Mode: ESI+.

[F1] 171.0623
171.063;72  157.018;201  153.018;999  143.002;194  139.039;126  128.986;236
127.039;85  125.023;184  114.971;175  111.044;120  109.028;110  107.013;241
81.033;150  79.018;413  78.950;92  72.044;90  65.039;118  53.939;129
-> Composition C6H12NaO4+; not identified further. Possibly formed in the source. Some main peaks are unassigned, so the spectrum may be mixed. The spectrum may be mixed. tR 2.5 min. Energy setting: 60.

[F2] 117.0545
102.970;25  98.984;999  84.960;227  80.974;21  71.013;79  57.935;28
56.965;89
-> Likely formula C5H8O3 ([M+H]+, ion C5H9O3+). Some main peaks are unassigned, so the spectrum may be mixed. The spectrum may be mixed. tR 2.5 min. Energy setting: 60.

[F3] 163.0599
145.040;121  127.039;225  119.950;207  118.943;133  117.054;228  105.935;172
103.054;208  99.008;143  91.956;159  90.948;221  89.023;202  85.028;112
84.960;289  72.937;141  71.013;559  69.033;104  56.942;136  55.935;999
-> Composition C6H11O5+; not identified further. Some main peaks are unassigned, so the spectrum may be mixed. The spectrum may be mixed. tR 2.5 min. Energy setting: 60.

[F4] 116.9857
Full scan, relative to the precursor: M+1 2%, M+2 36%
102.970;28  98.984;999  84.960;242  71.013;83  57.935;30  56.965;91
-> Reads as inorganic or metal-containing ion. (p = 0.80). tR 2.5 min. Energy setting: 60.

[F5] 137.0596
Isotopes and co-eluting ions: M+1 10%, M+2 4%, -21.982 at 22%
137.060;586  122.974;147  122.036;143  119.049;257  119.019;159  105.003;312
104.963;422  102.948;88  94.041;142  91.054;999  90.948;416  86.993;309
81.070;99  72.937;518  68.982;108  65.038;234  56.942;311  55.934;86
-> Composition C8H9O2+; not identified further. This scan alone may not settle the call. Some main peaks are unassigned, so the spectrum may be mixed. tR 2.5 min. Energy setting: 60.

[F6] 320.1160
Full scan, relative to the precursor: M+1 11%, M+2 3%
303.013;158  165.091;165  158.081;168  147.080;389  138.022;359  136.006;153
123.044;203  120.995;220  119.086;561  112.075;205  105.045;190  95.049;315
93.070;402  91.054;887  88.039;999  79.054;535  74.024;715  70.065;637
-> Candidate ion formulas, none certain: C13H22NO6S+ (90% of fragment height). If C13H22NO6S+: assigned ions: 165.091 C10H13O2+, 158.081 C7H12NO3+, 147.080 C10H11O+, 138.022 C3H8NO3S+, 136.006 C3H6NO3S+, 123.044 C7H7O2+, 120.995 C3H5O3S+, 119.086 C9H11+, 112.075 C6H10NO+, 95.049 C6H7O+, 93.070 C7H9+, 91.054 C7H7+, 88.039 C3H6NO2+, 79.054 C6H7+, 74.024 C2H4NO2+, 70.065 C4H8N+. tR 2.5 min. Energy setting: 60.

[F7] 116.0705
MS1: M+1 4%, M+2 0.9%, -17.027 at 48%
116.071;140 [precursor]  98.984;567  84.960;117  71.013;31  70.065;999 [C4H8N+ loss of CH2O2]  56.965;60
-> Likely formula C5H9NO2 ([M+H]+, ion C5H10NO2+). Likely class: Carboxylic acids and derivatives. This scan alone may not settle the call. (p = 0.70). tR 2.5 min. Energy setting: 60.
Possible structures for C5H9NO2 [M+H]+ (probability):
Proline, O=C(O)C1CCCN1 0.20
Allylglycine, C=CCC(N)C(=O)O 0.04
none of these 0.76

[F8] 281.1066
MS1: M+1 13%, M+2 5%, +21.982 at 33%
281.107;382 [precursor]  165.077;46 [C7H9N4O+]  123.079;999 [C6H9N3+•]  122.071;173 [C6H8N3+]  82.052;269  81.045;207 [C4H5N2+]
55.042;78  54.034;89 [C3H4N+]
-> Likely formula C12H16N4O2S ([M+H]+, ion C12H17N4O2S+). (p = 0.73). tR 2.7 min. Energy setting: 60.
Possible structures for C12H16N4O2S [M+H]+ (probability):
Cc1ncc(Cn2c(C)c(CCO)sc2=O)c(N)n1 0.50
none of these 0.50

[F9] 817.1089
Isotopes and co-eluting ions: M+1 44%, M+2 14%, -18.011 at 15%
303.013;679  291.050;240 [C14H11O7+]  277.034;999 [C13H9O7+]  276.026;506 [C13H8O7+•]  275.018;99 [C13H7O7+]  259.024;367 [C13H7O6+]
231.029;331 [C12H7O5+]  213.019;112  203.035;108 [C11H7O4+]  191.034;117 [C10H7O4+]  187.038;101 [C11H7O3+]  157.029;130
146.036;126 [C9H6O2+•]  145.028;107 [C9H5O2+]  129.034;105 [C9H5O+]  118.041;129 [C8H6O+•]  91.054;118 [C7H7+]  89.038;164 [C7H5+]
-> Ion formula probably C35H29O23+. Likely class: Tannins. (p = 0.70). tR 2.7 min. Energy setting: 60.

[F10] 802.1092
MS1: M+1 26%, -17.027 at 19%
303.013;288  278.037;72  277.034;999 [C13H9O7+]  259.024;392 [C13H7O6+]  241.013;82  231.029;400 [C12H7O5+]
213.018;109  203.034;121 [C11H7O4+]  187.039;102 [C11H7O3+]  185.023;115  175.039;108 [C10H7O3+]  157.028;175
147.044;86 [C9H7O2+]  129.033;191 [C9H5O+]  119.050;59 [C8H7O+]  103.054;81 [C8H7+]  101.038;67 [C8H5+]  91.054;129 [C7H7+]
-> Tentatively Pedunculagin, O=C1OCC2OC(O)C3OC(=O)c4cc(O)c(O)c(O)c4-c4c(cc(O)c(O)c4O)C(=O)OC3C2OC(=O)c2cc(O)c(O)c(O)c2-c2c1cc(O)c(O)c2O or a related isomer (C34H24O22, [M+NH4]+). Likely class: Tannins. (p = 0.53). tR 2.7 min. Energy setting: 60.
Possible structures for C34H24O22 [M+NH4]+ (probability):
Pedunculagin, O=C1OCC2OC(O)C3OC(=O)c4cc(O)c(O)c(O)c4-c4c(cc(O)c(O)c4O)C(=O)OC3C2OC(=O)c2cc(O)c(O)c(O)c2-c2c1cc(O)c(O)c2O 0.12
none of these 0.88

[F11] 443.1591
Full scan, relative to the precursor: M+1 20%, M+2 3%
404.734;30  390.159;27  325.698;25  317.084;43  300.356;25  282.109;43
281.107;449 [C12H17N4O2S+]  165.078;28  124.082;32  124.040;32  123.079;999 [C6H9N3+•]  122.071;877 [C6H8N3+]
108.056;32  85.028;25  82.052;300  81.045;365 [C4H5N2+]  55.042;127  54.034;127 [C3H4N+]
-> Ion formula probably C18H27N4O7S+. (p = 0.67). tR 2.8 min. Energy setting: 60.
Possible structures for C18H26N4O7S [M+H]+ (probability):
Cc1ncc(Cn2c(C)c(CCOC3OC(CO)C(O)C(O)C3O)sc2=O)c(N)n1 (in silico) 0.17
none of these 0.83

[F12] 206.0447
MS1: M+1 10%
206.045;279 [precursor]  188.034;132 [C10H6NO3+ loss of H2O]  178.050;999 [C9H8NO3+ loss of CO]  160.039;49 [C9H6NO2+ loss of CH2O2]  150.055;93 [C8H8NO2+ loss of C2O2]  132.044;158 [C8H6NO+ loss of C2H2O3]
117.021;21  105.044;69  105.033;155 [C7H5O+]  104.049;64 [C7H6N+]  95.049;70  77.038;30
76.076;72  58.065;25
-> Tentatively xanthurenic acid, O=C(O)c1cc(O)c2cccc(O)c2n1 or a related isomer (C10H7NO4, [M+H]+). Likely class: Quinolines and derivatives. (p = 0.61). tR 2.8 min. Energy setting: 60.
Possible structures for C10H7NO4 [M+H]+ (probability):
xanthurenic acid, O=C(O)c1cc(O)c2cccc(O)c2n1 0.29
5-hydroxy-1-oxo-2H-isoquinoline-3-carboxylic acid, O=C(O)c1cc2c(O)cccc2c(=O)[nH]1 0.05
3-hydroxykynurenic acid, O=C(O)c1[nH]c2ccccc2c(=O)c1O 0.05
none of these 0.61

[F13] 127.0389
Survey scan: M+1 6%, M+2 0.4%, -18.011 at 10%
127.039;999 [precursor]  109.065;28  109.028;475 [C6H5O2+ loss of H2O]  99.044;27 [C5H7O2+ loss of CO]  97.028;19  85.065;600
85.028;13  81.070;176  81.033;391 [C5H5O+ loss of CH2O2]  79.054;85  71.049;28 [C4H7O+ loss of C2O2]  69.033;158 [C4H5O+ loss of C2H2O2]
67.054;160  65.038;24  57.034;13  55.934;23  55.018;35 [C3H3O+ loss of C3H4O2]  53.039;97 [C4H5+ loss of C2H2O3]
-> Composition C6H7O3+; not identified further. (p = 0.99). tR 2.9 min. Energy setting: 60.

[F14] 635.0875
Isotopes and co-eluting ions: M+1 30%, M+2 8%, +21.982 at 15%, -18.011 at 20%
303.013;102  278.038;59  277.034;622 [C13H9O7+]  259.024;217 [C13H7O6+]  231.028;156 [C12H7O5+]  213.017;62
203.034;57 [C11H7O4+]  185.023;67  157.029;68  153.030;203  153.018;999 [C7H5O4+]  143.034;104 [C6H7O4+]
129.034;66 [C9H5O+]  125.023;54 [C6H5O3+]  107.013;70  97.029;59 [C5H5O2+]  91.054;83 [C7H7+]  79.018;342 [C5H3O+]
-> [M+H]+ of C27H22O18; probably Corilagin, O=C(OC1OC2COC(=O)c3cc(O)c(O)c(O)c3-c3c(cc(O)c(O)c3O)C(=O)OC(C2O)C1O)c1cc(O)c(O)c(O)c1 or a near isomer. Likely class: Tannins. (p = 0.72). tR 2.9 min. Energy setting: 60.

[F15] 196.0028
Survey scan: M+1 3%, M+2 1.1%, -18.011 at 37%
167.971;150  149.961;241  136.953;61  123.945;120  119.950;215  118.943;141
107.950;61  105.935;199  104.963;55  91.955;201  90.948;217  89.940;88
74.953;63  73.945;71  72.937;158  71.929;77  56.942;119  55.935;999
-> Reads as inorganic or metal-containing ion. (p = 0.80). tR 2.9 min. Energy setting: 60.

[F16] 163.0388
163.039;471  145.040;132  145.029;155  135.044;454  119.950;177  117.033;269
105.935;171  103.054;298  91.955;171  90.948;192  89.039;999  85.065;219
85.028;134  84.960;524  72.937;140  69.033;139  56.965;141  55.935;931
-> [M+H-H2O]+ of C9H8O4; best candidate, uncertain: Caffeic acid, O=C(O)C=Cc1ccc(O)c(O)c1. The spectrum may be mixed. tR 3.0 min. Energy setting: 60.

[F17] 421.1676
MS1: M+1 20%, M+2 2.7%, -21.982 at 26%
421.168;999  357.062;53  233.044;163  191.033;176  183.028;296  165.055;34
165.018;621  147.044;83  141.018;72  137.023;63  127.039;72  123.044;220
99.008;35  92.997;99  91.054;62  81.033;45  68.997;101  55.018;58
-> Small ions: 141.018 C6H5O4+, 127.039 C6H7O3+, 123.044 C7H7O2+, 99.008 C4H3O3+, 91.054 C7H7+, 81.033 C5H5O+, 55.018 C3H3O+. Candidate ion formulas, none certain: C16H30NaO11+ (84% of fragment height); C22H29O6S+ (87% of fragment height). tR 3.0 min. Energy setting: 60.

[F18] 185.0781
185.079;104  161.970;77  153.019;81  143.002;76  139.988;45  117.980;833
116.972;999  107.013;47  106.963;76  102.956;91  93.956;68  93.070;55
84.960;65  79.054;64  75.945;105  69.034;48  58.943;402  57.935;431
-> Unassigned. The spectrum may be mixed. tR 3.0 min. Energy setting: 60.

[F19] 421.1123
233.044;243 [C12H9O5+]  191.034;189 [C10H7O4+]  183.029;304 [C8H7O5+]  179.033;152 [C9H7O4+]  175.039;82 [C10H7O3+]  165.018;719 [C8H5O4+]
163.039;113 [C9H7O3+]  151.039;91 [C8H7O3+]  147.044;239 [C9H7O2+]  127.039;229 [C6H7O3+]  123.044;999 [C7H7O2+]  119.049;94 [C8H7O+]
109.028;83 [C6H5O2+]  95.049;85 [C6H7O+]  92.997;95  91.054;113 [C7H7+]  81.033;97 [C5H5O+]  68.997;179 [C3HO2+]
-> Likely formula C20H20O10 ([M+H]+, ion C20H21O10+). (p = 0.78) The spectrum may be mixed. tR 3.0 min. Energy setting: 60.

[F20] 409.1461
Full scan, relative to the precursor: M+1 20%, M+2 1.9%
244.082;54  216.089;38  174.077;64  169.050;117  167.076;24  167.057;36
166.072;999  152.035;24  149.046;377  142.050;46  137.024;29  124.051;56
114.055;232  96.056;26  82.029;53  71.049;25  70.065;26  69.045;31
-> Small ions: 174.077 C8H8N5+, 169.050 C8H9O4+, 166.072 C6H8N5O+, 149.046 C6H5N4O+, 124.051 C5H6N3O+, 114.055 C5H8NO2+, 82.029 C4H4NO+. Candidate ion formulas, none certain: C16H21N6O7+ (81% of fragment height). tR 3.0 min. Energy setting: 60.

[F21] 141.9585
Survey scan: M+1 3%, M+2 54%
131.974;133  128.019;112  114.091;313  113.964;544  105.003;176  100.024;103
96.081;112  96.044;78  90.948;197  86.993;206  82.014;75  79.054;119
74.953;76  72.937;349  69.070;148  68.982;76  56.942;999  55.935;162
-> Reads as inorganic or metal-containing ion. (p = 0.80). tR 3.1 min. Energy setting: 60.

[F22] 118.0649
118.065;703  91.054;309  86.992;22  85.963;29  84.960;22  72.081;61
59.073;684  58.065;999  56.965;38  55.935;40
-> Composition C8H8N+; not identified further. The spectrum may be mixed. tR 3.2 min. Energy setting: 60.

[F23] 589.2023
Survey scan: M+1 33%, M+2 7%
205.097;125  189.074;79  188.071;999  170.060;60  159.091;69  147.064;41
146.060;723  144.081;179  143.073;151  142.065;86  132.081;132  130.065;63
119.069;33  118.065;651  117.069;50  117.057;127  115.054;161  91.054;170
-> Small ions: 159.091 C10H11N2+, 144.081 C10H10N+, 142.065 C10H8N+, 132.081 C9H10N+, 130.065 C9H8N+, 118.065 C8H8N+, 117.069 C9H9+, 115.054 C9H7+, 91.054 C7H7+. Commonly read as 91.054 (benzyl or tropylium), though other structures fit. Candidate ion formulas, none certain: C28H33N2O12+ (91% of fragment height). tR 3.2 min. Energy setting: 60.

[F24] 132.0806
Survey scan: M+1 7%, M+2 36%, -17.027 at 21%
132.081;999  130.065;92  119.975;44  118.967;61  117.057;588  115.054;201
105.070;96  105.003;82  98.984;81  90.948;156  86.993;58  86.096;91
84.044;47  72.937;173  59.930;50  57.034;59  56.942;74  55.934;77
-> Composition C9H10N+; not identified further. tR 3.2 min. Energy setting: 60.

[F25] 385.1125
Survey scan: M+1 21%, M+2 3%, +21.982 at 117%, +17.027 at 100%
275.092;993 [C15H15O5+]  260.069;610 [C14H12O5+•]  257.081;359 [C15H13O4+]  245.045;311  219.066;424 [C12H11O4+]  215.070;381 [C13H11O3+]
204.042;295 [C11H8O4+•]  191.070;755 [C11H11O3+]  189.055;301 [C11H9O3+]  187.039;372 [C11H7O3+]  169.065;317 [C12H9O+]  146.036;408 [C9H6O2+•]
141.070;351 [C11H9+]  131.049;999 [C9H7O+]  118.041;377 [C8H6O+•]  115.054;752 [C9H7+]  103.054;516 [C8H7+]  91.054;316 [C7H7+]
-> Ion formula probably C17H21O10+. (p = 0.70). tR 3.2 min. Energy setting: 60.

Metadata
Species: Quercus ilex
Acquired on: Thermo Q Exactive Orbitrap
Study design: Holm oak seedlings from two populations were either kept well watered and uninoculated or exposed to combined stress (Phytophthora cinnamomi inoculation plus withheld water). Leaf metabolomes were compared on day 12 to find pathways tied to pathogen and drought response.
Run details: method: positive mode; treatment: combined stress (P. cinnamomi inoculation plus drought); time: day 12; material: leaf; chromatography: Reversed phase; ACQUITY UPLC BEH C18 (100 x 2.1mm,1.7um)
Dataset: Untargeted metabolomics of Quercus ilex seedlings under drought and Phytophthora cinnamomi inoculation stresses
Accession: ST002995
